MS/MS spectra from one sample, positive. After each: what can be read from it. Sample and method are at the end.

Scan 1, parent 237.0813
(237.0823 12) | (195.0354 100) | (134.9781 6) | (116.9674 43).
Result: Likely calcium adduct ion: CaC8H21O3S+. Confidence 0.93. Elutes at 63.0 min.

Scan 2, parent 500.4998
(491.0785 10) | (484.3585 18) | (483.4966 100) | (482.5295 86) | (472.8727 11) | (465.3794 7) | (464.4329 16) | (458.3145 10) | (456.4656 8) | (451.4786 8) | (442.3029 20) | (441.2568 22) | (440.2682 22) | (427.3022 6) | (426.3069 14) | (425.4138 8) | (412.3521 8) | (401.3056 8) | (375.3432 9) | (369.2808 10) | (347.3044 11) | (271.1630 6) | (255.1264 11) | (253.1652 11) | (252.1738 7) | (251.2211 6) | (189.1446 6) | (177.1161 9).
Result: Tentative composition C31H66NO3+. Elutes at 62.8 min.

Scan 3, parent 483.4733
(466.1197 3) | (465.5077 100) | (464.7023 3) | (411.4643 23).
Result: Tentative composition C31H63O3+. A better scan would help confirm this. Some main peaks are unassigned, so the spectrum may be mixed. Elutes at 62.8 min.

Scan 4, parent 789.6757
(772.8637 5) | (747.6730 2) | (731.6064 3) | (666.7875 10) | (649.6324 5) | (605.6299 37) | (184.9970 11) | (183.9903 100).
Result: Tentative composition C45H94N2O6P+. This ion alone may not settle the call. Elutes at 62.5 min.

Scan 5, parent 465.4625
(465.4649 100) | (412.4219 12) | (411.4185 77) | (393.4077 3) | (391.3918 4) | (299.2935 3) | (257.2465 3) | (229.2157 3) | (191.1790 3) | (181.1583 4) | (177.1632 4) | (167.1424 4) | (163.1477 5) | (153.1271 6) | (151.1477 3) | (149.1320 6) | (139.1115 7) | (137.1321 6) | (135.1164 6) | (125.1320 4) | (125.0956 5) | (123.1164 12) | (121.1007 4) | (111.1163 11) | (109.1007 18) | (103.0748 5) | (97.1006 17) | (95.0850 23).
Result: Tentative composition C31H61O2+. This ion alone may not settle the call. Confidence 0.63. Elutes at 62.7 min.
Peak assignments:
- 95.0850 C7H11+
- 97.1006 C7H13+
- 103.0748 C5H11O2+
- 109.1007 C8H13+
- 111.1163 C8H15+
- 121.1007 C9H13+
- 123.1164 C9H15+
- 125.0956 C8H13O+
- 125.1320 C9H17+
- 135.1164 C10H15+
- 137.1321 C10H17+
- 139.1115 C9H15O+
- 149.1320 C11H17+
- 153.1271 C10H17O+
- 163.1477 C12H19+
- 167.1424 C11H19O+
- 177.1632 C13H21+
- 181.1583 C12H21O+
- 391.3918 C27H51O+
- 411.4185 C27H55O2+
- 465.4649 C31H61O2+ precursor

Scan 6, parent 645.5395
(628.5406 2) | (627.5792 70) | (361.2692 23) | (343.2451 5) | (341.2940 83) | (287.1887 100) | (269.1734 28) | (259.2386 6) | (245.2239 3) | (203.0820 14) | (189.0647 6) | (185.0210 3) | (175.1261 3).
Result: Tentative composition C41H73O5+. A better scan would help confirm this. Some main peaks are unassigned, so the spectrum may be mixed. Elutes at 61.9 min.

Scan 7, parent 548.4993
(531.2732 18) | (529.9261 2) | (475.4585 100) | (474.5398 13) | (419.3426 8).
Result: Ion formula C35H66NO3+; adduct and structure open. A better scan would help confirm this. Some main peaks are unassigned, so the spectrum may be mixed. Elutes at 62.3 min.

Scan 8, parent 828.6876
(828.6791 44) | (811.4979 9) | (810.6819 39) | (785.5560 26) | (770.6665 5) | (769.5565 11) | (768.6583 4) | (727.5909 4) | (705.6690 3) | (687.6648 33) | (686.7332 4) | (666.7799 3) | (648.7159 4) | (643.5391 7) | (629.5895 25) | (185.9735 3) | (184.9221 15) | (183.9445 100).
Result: Tentative composition C48H94NO9+. A better scan would help confirm this. Elutes at 62.7 min.

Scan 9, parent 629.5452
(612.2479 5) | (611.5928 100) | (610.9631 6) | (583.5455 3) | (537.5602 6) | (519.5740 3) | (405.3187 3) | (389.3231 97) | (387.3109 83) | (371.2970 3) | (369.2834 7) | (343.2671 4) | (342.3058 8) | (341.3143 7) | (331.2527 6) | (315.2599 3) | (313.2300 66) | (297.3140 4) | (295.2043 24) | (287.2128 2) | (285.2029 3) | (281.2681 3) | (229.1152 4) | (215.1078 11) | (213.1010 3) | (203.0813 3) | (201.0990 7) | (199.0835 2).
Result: Ion formula C41H73O4+; adduct and structure open. A better scan would help confirm this. Some main peaks are unassigned, so the spectrum may be mixed. Elutes at 62.0 min.

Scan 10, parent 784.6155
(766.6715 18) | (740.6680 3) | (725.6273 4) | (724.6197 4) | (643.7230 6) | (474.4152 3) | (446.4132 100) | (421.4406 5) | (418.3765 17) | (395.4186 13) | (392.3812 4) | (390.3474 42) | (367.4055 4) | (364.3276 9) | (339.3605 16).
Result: Tentative composition C45H87NO7P+. A better scan would help confirm this. Elutes at 63.1 min.

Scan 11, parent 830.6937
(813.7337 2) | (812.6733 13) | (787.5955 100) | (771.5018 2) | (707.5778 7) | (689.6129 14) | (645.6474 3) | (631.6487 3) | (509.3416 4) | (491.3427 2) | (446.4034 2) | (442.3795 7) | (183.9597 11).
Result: Ion formula C48H97NO7P+; adduct and structure open. A better scan would help confirm this. Some main peaks are unassigned, so the spectrum may be mixed. Elutes at 62.8 min.

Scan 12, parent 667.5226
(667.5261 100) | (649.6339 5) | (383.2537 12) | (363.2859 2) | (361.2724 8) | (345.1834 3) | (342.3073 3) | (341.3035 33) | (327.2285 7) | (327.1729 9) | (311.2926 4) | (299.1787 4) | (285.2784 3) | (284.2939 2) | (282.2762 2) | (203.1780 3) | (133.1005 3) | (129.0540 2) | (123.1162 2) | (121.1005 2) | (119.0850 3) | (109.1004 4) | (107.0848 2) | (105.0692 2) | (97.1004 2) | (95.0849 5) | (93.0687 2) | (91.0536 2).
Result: Tentative composition C41H72NaO5+. Elutes at 61.9 min.
Peak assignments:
- 91.0536 C7H7+
- 93.0687 C7H9+
- 95.0849 C7H11+
- 97.1004 C7H13+
- 105.0692 C8H9+
- 107.0848 C8H11+
- 109.1004 C8H13+
- 119.0850 C9H11+
- 121.1005 C9H13+
- 123.1162 C9H15+
- 129.0540 C6H9O3+
- 133.1005 C10H13+
- 203.1780 C15H23+
- 285.2784 C18H37O2+
- 311.2926 C20H39O2+
- 327.2285 C20H32NaO2+
- 341.3035 C21H41O3+
- 361.2724 C23H37O3+
- 363.2859 C21H40NaO3+
- 383.2537 C23H36NaO3+
- 667.5261 C41H72NaO5+ precursor

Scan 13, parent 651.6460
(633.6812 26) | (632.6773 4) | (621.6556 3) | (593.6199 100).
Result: Reads as inorganic or metal-containing ion. Confidence 0.80. Elutes at 62.8 min.

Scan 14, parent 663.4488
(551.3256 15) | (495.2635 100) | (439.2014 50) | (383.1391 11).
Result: Likely Tris(2,4-di-tert-butylphenyl)phosphate, CC(C)(C)c1ccc(OP(=O)(Oc2ccc(C(C)(C)C)cc2C(C)(C)C)Oc2ccc(C(C)(C)C)cc2C(C)(C)C)c(C(C)(C)C)c1 or a close isomer (C42H63O4P, [M+H]+). Likely class: Organic phosphoric acids and derivatives. Confidence 0.83. Elutes at 63.1 min.
Chance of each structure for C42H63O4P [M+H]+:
- Tris(2,4-di-tert-butylphenyl)phosphate, CC(C)(C)c1ccc(OP(=O)(Oc2ccc(C(C)(C)C)cc2C(C)(C)C)Oc2ccc(C(C)(C)C)cc2C(C)(C)C)c(C(C)(C)C)c1 43%
- tris(3,5-ditert-butylphenyl) phosphate, CC(C)(C)c1cc(OP(=O)(Oc2cc(C(C)(C)C)cc(C(C)(C)C)c2)Oc2cc(C(C)(C)C)cc(C(C)(C)C)c2)cc(C(C)(C)C)c1 3%
- none of these 54%
Peak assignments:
- 383.1391 C22H24O4P+
- 439.2014 C26H32O4P+
- 495.2635 C30H40O4P+
- 551.3256 C34H48O4P+

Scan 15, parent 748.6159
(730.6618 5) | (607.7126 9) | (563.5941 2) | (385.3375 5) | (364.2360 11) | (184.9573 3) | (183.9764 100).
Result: Tentative formulas, best first: C42H87NO7P+ (score 0.22, explains 50%). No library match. Elutes at 63.2 min.

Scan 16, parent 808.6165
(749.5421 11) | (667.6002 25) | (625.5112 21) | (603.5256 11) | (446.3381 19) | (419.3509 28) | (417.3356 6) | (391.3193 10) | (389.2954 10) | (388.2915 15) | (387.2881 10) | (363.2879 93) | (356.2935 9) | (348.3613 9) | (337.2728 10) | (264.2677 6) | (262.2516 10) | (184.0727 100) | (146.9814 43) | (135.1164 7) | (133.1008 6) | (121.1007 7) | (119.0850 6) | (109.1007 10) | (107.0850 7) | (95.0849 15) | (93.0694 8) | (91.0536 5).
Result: Tentative composition C47H87NO7P+. Likely class: Glycerophospholipids. Confidence 0.84. Elutes at 62.0 min.
Peak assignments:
- 91.0536 C7H7+
- 93.0694 C7H9+
- 95.0849 C7H11+
- 107.0850 C8H11+
- 109.1007 C8H13+
- 119.0850 C9H11+
- 121.1007 C9H13+
- 133.1008 C10H13+
- 135.1164 C10H15+
- 184.0727 C5H15NO4P+
- 262.2516 C18H32N+
- 264.2677 C18H34N+
- 337.2728 C21H37O3+
- 348.3613 C24H46N+
- 356.2935 C24H38NO+
- 363.2879 C23H39O3+
- 387.2881 C25H39O3+
- 391.3193 C25H43O3+
- 417.3356 C27H45O3+
- 419.3509 C27H47O3+
- 446.3381 C24H49NO4P+
- 667.6002 C45H79O3+
- 749.5421 C44H78O7P+

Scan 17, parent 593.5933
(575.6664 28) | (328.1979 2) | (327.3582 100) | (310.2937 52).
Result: Tentative composition C38H77N2O2+. A better scan would help confirm this. Some main peaks are unassigned, so the spectrum may be mixed. Elutes at 62.8 min.

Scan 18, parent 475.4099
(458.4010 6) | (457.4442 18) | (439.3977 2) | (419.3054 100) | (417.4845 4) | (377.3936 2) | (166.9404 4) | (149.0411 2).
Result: Tentative composition C31H55O3+. A better scan would help confirm this. Some main peaks are unassigned, so the spectrum may be mixed. Elutes at 62.3 min.

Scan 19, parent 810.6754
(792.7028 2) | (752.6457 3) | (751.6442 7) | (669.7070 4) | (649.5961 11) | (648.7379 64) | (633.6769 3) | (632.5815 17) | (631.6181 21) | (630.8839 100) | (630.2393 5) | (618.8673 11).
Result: Tentative composition C48H92NO8+. Some main peaks are unassigned, so the spectrum may be mixed. Elutes at 62.7 min.

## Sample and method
Organism: Homo sapiens
Instrument: LTQ Orbitrap Velos
Study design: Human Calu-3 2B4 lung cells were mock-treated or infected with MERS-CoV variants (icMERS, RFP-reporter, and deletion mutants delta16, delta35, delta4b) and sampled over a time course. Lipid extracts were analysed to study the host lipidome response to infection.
Material: Calu-3 2B4 cells
Method: lipidomics, positive mode
Time: 3 hours
Treatment: icMERS-CoV infection
Data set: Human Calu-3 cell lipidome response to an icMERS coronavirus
